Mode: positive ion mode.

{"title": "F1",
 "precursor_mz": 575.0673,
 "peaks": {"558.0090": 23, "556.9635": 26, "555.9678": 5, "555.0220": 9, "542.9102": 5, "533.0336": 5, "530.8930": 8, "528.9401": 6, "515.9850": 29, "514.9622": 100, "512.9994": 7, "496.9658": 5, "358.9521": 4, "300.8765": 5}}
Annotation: Likely inorganic or metal-containing ion. Eluted at 457 s.

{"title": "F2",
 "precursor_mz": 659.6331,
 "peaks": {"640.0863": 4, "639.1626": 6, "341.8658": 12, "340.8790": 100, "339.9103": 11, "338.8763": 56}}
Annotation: Likely inorganic or metal-containing ion. Eluted at 302 s.

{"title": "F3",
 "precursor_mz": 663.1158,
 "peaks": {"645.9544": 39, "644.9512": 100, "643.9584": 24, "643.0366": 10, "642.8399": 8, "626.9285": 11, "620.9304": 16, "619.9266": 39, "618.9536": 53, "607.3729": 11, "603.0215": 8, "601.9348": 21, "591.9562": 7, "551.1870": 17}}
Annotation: Likely inorganic or metal-containing ion. Eluted at 212 s.

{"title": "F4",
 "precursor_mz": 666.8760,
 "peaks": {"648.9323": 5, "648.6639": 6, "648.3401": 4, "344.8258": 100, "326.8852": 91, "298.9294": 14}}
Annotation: Likely inorganic or metal-containing ion. Eluted at 227 s.

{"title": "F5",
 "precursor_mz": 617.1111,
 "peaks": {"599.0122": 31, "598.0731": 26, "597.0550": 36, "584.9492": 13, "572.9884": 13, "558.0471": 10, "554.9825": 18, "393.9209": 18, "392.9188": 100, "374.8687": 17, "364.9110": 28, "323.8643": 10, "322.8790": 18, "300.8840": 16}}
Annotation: Likely inorganic or metal-containing ion. Eluted at 440 s.

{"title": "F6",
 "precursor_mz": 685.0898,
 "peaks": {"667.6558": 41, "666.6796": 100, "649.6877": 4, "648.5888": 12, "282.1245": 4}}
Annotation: Likely inorganic or metal-containing ion. Eluted at 1047 s.

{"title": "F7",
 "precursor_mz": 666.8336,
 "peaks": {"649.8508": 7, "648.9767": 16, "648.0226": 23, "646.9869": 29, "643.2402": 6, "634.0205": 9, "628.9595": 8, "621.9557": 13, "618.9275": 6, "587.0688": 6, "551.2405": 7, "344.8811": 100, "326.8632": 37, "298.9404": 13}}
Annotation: Likely inorganic or metal-containing ion. Eluted at 234 s.

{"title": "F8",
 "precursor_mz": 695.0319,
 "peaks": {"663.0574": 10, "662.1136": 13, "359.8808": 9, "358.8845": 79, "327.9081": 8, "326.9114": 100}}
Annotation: Likely inorganic or metal-containing ion. Eluted at 268 s.

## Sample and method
Source: Fungi
Mass spectrometer: amaZon X
Preparation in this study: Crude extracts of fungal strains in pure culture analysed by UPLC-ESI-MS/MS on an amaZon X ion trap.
This injection: method: UPLC-ESI-MS/MS, amaZon X; setting: root endosphere isolate; material: crude extract of pure fungal culture
Title: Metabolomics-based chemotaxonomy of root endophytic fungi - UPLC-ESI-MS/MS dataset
